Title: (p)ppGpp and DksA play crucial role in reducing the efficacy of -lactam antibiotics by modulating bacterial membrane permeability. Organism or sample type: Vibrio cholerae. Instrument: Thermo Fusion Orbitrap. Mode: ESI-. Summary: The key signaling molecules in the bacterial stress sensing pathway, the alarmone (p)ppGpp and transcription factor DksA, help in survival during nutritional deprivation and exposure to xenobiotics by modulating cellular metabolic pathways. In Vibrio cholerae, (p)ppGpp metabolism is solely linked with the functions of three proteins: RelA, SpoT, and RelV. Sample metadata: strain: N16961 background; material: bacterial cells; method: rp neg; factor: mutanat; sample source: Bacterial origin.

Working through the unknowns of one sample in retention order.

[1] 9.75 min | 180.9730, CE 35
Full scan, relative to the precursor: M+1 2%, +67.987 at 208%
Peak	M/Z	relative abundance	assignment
1	147.0312	0.04
2	133.1130	0.04
3	112.9853	1.00	C2F3O2- (loss of CHNaO2)
4	92.9195	0.12
5	84.9904	0.06	CF3O- (loss of C2HNaO3)
6	68.9954	0.05	CF3-
7	66.0828	0.04
What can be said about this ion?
Tentatively Trifluoroacetic acid, O=C(O)C(F)(F)F (C2HF3O2, [M-H+HCOONa]-). This ion alone may not settle the call. Confidence 0.68.

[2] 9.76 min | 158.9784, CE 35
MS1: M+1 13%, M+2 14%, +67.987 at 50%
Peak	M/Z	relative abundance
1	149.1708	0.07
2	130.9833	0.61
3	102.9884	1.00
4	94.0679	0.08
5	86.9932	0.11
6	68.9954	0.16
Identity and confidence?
Reads as magnesium adduct ion (MgC3H3O6-). Confidence 0.86.

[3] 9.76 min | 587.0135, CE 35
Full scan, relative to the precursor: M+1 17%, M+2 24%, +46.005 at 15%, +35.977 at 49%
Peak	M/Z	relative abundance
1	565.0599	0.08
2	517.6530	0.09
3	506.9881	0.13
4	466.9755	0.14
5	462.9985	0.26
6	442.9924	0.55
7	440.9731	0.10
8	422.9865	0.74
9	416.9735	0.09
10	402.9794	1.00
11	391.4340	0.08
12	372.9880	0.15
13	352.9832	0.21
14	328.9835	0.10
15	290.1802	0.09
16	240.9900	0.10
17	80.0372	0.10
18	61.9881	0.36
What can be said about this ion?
Likely inorganic or metal-containing ion. Confidence 0.80.

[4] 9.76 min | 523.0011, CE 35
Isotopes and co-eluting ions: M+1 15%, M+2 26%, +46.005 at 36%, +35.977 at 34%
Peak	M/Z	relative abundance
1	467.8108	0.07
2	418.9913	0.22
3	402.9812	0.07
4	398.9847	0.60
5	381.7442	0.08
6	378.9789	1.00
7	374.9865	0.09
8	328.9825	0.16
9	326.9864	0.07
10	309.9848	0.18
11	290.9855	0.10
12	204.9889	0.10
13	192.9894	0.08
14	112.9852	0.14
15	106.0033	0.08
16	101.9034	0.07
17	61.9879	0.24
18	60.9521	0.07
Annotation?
Likely inorganic or metal-containing ion. Confidence 0.80.

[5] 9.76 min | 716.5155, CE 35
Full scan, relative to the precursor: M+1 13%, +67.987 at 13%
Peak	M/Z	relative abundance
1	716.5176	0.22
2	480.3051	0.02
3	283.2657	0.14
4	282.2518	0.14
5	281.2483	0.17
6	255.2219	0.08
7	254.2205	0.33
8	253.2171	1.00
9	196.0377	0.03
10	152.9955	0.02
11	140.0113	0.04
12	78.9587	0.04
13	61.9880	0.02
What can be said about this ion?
A weak lead: PE 34:2, C39H74NO8P, [M-H]-. What was isolated is the M+2 isotope of that ion. Confidence 0.68.

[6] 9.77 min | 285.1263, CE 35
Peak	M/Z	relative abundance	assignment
1	216.9894	0.16
2	193.9321	0.20
3	148.9492	0.26
4	78.9587	1.00	O3P-
What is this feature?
C14H22O4P-; most likely C14H23O4P as [M-H]-. No structure assigned. Class: Organic phosphoric acids and derivatives. This scan alone may not settle the call. Confidence 0.85. The spectrum may be mixed.
Structure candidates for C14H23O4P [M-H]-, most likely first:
- (4-octylphenyl) dihydrogen phosphate, CCCCCCCCc1ccc(OP(=O)(O)O)cc1 0.10
- (2,4-ditert-butylphenyl) dihydrogen phosphate, CC(C)(C)c1ccc(OP(=O)(O)O)c(C(C)(C)C)c1 0.05
- not listed 0.85

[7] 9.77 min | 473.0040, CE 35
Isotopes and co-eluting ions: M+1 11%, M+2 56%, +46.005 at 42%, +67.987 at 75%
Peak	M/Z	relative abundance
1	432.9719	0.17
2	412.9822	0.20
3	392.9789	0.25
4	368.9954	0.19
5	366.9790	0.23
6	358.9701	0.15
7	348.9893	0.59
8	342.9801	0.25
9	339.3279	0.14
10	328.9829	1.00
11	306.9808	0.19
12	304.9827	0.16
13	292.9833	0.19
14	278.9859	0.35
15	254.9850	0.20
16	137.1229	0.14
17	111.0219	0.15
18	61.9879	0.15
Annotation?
Likely inorganic or metal-containing ion. Confidence 0.65.

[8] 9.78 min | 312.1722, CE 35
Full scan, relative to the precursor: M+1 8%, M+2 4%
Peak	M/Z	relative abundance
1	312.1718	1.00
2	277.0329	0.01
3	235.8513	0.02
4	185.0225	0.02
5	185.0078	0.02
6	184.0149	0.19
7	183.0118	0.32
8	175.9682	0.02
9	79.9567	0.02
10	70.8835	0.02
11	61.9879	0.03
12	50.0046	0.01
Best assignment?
C17H27O3S-; most likely C17H28O3S as [M-H]-. No structure assigned. Class: Benzene and substituted derivatives. What was isolated is the M+1 isotope of that ion. Confidence 0.93.

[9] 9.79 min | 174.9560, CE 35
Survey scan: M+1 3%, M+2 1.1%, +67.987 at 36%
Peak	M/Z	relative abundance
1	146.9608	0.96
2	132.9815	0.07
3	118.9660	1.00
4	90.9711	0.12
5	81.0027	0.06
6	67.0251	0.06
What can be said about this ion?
Reads as calcium adduct ion (CaC3H3O6-). Confidence 0.89.

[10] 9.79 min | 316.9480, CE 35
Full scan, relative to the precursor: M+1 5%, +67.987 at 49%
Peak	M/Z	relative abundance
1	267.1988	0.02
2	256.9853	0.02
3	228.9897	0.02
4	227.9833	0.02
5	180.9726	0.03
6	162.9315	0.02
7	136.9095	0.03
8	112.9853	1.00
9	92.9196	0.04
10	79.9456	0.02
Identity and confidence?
Likely inorganic or metal-containing ion. Confidence 0.80.

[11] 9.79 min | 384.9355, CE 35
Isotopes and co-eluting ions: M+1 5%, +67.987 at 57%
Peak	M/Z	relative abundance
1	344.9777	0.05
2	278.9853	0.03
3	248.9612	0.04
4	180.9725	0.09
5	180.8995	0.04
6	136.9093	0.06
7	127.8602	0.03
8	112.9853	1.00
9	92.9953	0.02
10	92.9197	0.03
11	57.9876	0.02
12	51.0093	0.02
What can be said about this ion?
Reads as salt cluster ion (C6O6F9Na2-). Confidence 0.96.

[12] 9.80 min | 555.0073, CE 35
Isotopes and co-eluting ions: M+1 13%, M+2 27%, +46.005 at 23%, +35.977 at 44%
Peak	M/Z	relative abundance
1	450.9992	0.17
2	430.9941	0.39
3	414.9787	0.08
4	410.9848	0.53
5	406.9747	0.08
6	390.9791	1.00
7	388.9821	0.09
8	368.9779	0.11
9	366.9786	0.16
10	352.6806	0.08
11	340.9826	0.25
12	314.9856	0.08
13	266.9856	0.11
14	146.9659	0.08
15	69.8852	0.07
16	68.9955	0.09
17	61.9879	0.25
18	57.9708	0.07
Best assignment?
Likely inorganic or metal-containing ion. Confidence 0.80.

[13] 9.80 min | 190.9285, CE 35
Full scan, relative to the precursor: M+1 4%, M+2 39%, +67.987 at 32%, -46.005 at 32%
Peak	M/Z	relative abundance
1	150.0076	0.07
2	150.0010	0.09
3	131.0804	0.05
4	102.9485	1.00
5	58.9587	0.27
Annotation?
Likely inorganic or metal-containing ion. Confidence 0.80.

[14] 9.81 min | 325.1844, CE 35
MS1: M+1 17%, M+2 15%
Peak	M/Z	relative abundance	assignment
1	325.1840	1.00	C18H29O3S- precursor
2	239.0739	0.01
3	225.0591	0.01
4	198.0354	0.01
5	197.0276	0.01
6	184.0199	0.05	C8H8O3S-•
7	183.0118	0.41	C8H7O3S-
8	170.0040	0.01
9	119.0497	0.01
10	79.9570	0.01
11	61.9881	0.01
Best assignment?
Tentatively 4-dodecan-6-ylbenzenesulfonic acid, CCCCCCC(CCCCC)c1ccc(S(=O)(=O)O)cc1 or a related isomer (C18H30O3S, [M-H]-). Confidence 0.52.
Structure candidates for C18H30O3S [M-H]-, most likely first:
- 4-dodecan-3-ylbenzenesulfonic acid, CCCCCCCCCC(CC)c1ccc(S(=O)(=O)O)cc1 0.30
- 4-dodecan-2-ylbenzenesulfonic acid, CCCCCCCCCCC(C)c1ccc(S(=O)(=O)O)cc1 0.09
- 4-dodecan-6-ylbenzenesulfonic acid, CCCCCCC(CCCCC)c1ccc(S(=O)(=O)O)cc1 0.03
- 4-(4,6,8-trimethylnonan-3-yl)benzenesulfonic acid, CCC(c1ccc(S(=O)(=O)O)cc1)C(C)CC(C)CC(C)C 0.03
- not listed 0.55

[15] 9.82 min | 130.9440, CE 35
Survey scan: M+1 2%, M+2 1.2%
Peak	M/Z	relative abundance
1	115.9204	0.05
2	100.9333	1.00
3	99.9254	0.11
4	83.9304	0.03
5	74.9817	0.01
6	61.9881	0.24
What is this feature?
Likely inorganic or metal-containing ion. Confidence 0.80.

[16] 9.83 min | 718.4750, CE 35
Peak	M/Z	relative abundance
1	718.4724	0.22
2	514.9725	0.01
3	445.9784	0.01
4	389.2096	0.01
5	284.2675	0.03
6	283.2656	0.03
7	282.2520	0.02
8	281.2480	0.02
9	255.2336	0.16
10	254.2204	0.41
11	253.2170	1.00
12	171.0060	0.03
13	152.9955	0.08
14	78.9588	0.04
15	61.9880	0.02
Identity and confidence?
Tentative composition C38H70O10P-.

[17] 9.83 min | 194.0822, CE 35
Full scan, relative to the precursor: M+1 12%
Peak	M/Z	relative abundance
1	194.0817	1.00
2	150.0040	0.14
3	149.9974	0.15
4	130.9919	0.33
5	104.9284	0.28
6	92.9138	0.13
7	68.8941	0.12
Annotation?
The ion is C10H12NO3-. This scan alone may not settle the call. Some main peaks are unassigned, so the spectrum may be mixed.

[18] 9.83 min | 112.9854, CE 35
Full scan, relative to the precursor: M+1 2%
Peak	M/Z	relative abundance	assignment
1	112.9851	0.02	C2F3O2- precursor
2	84.9903	0.02
3	68.9954	1.00	CF3- (loss of CO2)
Best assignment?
[M-H]- of C2HF3O2, probably Trifluoroacetic acid, O=C(O)C(F)(F)F. Confidence 0.81.
Structure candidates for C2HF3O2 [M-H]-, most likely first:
- Trifluoroacetic acid, O=C(O)C(F)(F)F 0.81
- not listed 0.19

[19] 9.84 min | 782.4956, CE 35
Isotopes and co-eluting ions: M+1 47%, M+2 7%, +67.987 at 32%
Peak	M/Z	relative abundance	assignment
1	782.4940	0.01	C40H74NNaO10P- precursor
2	715.5100	0.01
3	714.5073	0.39	C39H73NO8P- (loss of CHNaO2)
4	478.2935	0.02
5	281.2484	0.41	C18H33O2-
6	254.2204	0.02
7	253.2170	1.00	C16H29O2-
8	196.0376	0.03
9	140.0111	0.04
10	78.9586	0.02
11	61.9879	0.01
Which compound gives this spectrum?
A weak lead: PE 34:2, C39H74NO8P, [M-H+HCOONa]-. This ion alone may not settle the call. Confidence 0.55.

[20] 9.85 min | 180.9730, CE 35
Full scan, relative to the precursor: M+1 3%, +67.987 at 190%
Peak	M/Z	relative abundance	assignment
1	151.1589	0.05
2	132.0316	0.05
3	112.9853	1.00	C2F3O2- (loss of CHNaO2)
4	92.9195	0.11
5	84.9902	0.05	CF3O- (loss of C2HNaO3)
6	80.1137	0.05
7	68.9953	0.08	CF3-
Which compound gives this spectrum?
Tentatively Trifluoroacetic acid, O=C(O)C(F)(F)F (C2HF3O2, [M-H+HCOONa]-). This ion alone may not settle the call. Confidence 0.66.

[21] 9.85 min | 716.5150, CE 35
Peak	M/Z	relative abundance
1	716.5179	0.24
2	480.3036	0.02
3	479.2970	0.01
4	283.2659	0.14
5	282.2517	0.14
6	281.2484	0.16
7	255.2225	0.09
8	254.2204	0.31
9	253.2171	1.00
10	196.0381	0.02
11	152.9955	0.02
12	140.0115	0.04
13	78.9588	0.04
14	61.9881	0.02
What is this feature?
Probably PE 34:2, C39H74NO8P, as [M-H]-. What was isolated is the M+2 isotope of that ion. Confidence 0.86.

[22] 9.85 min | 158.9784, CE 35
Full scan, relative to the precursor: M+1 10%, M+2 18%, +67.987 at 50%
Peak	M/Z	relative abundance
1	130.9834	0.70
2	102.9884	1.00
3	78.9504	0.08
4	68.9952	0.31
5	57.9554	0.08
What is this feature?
Reads as magnesium adduct ion (MgC3H3O6-). This scan alone may not settle the call. Confidence 0.84.

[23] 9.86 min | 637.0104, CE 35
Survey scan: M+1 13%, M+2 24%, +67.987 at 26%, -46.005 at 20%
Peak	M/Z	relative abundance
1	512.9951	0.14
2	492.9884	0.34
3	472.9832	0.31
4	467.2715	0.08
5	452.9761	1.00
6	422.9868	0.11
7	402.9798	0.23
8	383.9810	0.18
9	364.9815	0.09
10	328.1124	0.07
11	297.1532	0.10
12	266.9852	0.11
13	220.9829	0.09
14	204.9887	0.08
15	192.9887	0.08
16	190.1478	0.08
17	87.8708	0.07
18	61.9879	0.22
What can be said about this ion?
Likely inorganic or metal-containing ion. Confidence 0.80.

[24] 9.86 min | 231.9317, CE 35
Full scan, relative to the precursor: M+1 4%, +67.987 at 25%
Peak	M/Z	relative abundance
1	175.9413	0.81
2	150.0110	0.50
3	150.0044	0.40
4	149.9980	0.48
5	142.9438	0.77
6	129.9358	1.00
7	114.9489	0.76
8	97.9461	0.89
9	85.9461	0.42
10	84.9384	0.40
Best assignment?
Likely inorganic or metal-containing ion. Confidence 0.80.

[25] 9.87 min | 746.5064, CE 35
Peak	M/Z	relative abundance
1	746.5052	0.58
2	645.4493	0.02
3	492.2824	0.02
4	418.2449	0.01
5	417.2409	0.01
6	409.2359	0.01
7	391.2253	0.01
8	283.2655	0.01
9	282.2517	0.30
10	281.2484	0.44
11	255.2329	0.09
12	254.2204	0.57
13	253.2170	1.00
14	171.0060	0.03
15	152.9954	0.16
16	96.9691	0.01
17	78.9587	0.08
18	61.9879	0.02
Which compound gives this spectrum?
Tentative composition C40H74O10P-.
